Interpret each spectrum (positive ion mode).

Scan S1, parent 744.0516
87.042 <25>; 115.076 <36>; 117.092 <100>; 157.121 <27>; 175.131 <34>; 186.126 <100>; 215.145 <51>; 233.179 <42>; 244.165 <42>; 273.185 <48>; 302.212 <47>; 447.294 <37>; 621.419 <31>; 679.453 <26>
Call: Small ions: 117.092 C6H13O2+, 115.076 C6H11O2+. Elutes at 504 s.

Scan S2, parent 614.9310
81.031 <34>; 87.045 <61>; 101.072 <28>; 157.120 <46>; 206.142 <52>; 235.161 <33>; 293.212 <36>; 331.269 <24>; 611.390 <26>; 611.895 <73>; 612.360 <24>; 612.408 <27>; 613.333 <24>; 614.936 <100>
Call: Small ions: 87.045 C4H7O2+. Elutes at 508 s.

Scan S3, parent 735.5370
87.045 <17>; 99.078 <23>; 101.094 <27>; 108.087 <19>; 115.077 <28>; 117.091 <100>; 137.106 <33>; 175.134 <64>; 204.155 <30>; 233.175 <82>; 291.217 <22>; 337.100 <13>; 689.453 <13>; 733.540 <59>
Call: Small ions: 87.045 C4H7O2+. Elutes at 503 s.

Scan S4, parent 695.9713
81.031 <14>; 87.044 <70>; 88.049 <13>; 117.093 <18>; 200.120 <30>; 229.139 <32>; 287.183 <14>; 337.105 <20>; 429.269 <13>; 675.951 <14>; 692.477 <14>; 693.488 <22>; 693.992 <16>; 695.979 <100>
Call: Small ions: 87.044 C4H7O2+. Elutes at 505 s.

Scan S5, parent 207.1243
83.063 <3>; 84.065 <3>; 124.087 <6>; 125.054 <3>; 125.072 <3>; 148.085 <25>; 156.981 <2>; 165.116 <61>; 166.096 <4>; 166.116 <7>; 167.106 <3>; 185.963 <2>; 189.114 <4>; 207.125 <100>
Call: Composition C10H15N4O+; not identified further. This scan alone may not settle the call. Elutes at 498 s.

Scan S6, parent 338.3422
83.086 <6> (C6H11+); 97.101 <7> (C7H13+); 114.091 <3> (C6H12NO+); 121.102 <3>; 128.108 <3>; 135.117 <4> (C10H15+); 139.112 <3> (C9H15O+); 156.139 <2>; 212.202 <3> (C13H26NO+); 240.231 <4> (C15H30NO+); 303.304 <7> (C22H39+); 321.315 <19> (C22H41O+); 322.321 <5>; 338.343 <100> (precursor)
Call: A weak lead: FA 22:1 amide, C22H43NO, [M+H]+. Elutes at 499 s.

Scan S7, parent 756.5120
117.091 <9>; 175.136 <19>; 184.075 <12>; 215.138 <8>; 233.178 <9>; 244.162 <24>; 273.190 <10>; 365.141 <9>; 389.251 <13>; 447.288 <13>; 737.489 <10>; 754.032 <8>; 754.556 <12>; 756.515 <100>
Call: Ion formula probably C41H75NO9P+. This scan alone may not settle the call. Elutes at 507 s.

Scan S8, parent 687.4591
80.951 <5>; 81.031 <10> (C3H6NaO+); 87.044 <100> (C4H7O2+); 117.089 <10>; 140.959 <7>; 200.122 <9>; 229.142 <11> (C10H22NaO4+); 261.172 <5>; 287.169 <5>; 432.287 <5>; 683.951 <7>; 685.374 <8>; 685.435 <8>; 685.486 <13>
Call: Ion formula probably C42H64NaO6+. Elutes at 506 s.

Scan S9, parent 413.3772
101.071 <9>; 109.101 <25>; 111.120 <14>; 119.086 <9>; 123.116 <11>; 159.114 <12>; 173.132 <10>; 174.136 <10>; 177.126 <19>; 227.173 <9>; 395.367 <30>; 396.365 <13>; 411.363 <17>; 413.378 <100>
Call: Composition C29H49O+; not identified further. Elutes at 502 s.

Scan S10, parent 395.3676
81.070 <7> (C6H9+); 95.086 <4> (C7H11+); 107.086 <4> (C8H11+); 131.085 <4> (C10H11+); 133.101 <9> (C10H13+); 145.102 <12> (C11H13+); 147.117 <7> (C11H15+); 157.102 <4> (C12H13+); 159.118 <12> (C12H15+); 161.133 <4> (C12H17+); 173.133 <6>; 213.163 <4> (C16H21+); 255.211 <4> (C19H27+); 395.368 <100> (precursor)
Call: Ion formula probably C29H47+. Likely class: Steroids and steroid derivatives. Elutes at 501 s.
Possible structures (probability): Ikshusterol, CCC(CCC(C)C1CCC2C3C(O)C=C4CC(O)CCC4(C)C3CCC12C)C(C)C as [M+H-2H2O]+ 19% | Stigmast-4-ene-3,6-diol, CCC(CCC(C)C1CCC2C3CC(O)C4=CC(O)CCC4(C)C3CCC12C)C(C)C as [M+H-2H2O]+ 4% | CCC(CCC(C)C1CCC2C3C=CC4=CC=CCC4(C)C3CCC12C)C(C)C as [M+H]+ 4% | none of these 73%

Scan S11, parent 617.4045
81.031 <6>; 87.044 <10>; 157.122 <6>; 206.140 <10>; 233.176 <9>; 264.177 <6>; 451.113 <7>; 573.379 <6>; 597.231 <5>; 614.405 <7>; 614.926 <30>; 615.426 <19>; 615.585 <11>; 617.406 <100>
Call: Ion formula probably C36H57O8+. This scan alone may not settle the call. Elutes at 508 s.

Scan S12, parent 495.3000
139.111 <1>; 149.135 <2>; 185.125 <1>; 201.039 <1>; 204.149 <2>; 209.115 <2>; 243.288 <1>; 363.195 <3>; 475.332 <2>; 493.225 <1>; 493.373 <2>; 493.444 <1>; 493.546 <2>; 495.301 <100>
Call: Composition C29H45NaO3P+; not identified further. Another ion of the same compound would help confirm this. Elutes at 500 s.

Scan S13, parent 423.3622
121.101 <27> (C9H13+); 133.101 <14> (C10H13+); 135.118 <16>; 137.133 <18> (C10H17+); 147.117 <23> (C11H15+); 149.133 <16> (C11H17+); 175.148 <14> (C13H19+); 201.165 <20> (C15H21+); 219.177 <22>; 245.191 <12> (C17H25O+); 327.267 <58> (C23H35O+); 328.272 <20>; 339.268 <27> (C24H35O+); 423.363 <100> (precursor)
Call: Ion C30H47O+, likely [M+H]+ of C30H46O; structure open. Elutes at 500 s.

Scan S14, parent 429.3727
95.085 <3> (C7H11+); 145.095 <3>; 147.118 <3>; 177.163 <4> (C13H21+); 201.127 <3> (C14H17O+); 226.944 <3>; 229.158 <5> (C16H21O+); 301.252 <3> (C21H33O+); 301.296 <3>; 383.375 <3>; 411.363 <24> (C29H47O+); 412.373 <5>; 427.303 <15>; 429.375 <100> (precursor)
Call: Ion formula probably C29H49O2+. Elutes at 509 s.

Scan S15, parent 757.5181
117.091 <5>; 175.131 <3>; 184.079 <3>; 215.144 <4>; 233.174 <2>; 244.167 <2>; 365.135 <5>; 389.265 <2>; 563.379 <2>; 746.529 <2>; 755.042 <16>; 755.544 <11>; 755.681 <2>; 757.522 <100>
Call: Small ions: 117.091 C6H13O2+. Elutes at 502 s.

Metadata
Organism: Homo sapiens
MS platform: maXis
Run details: material: feces
Dataset: Danone fermentation study
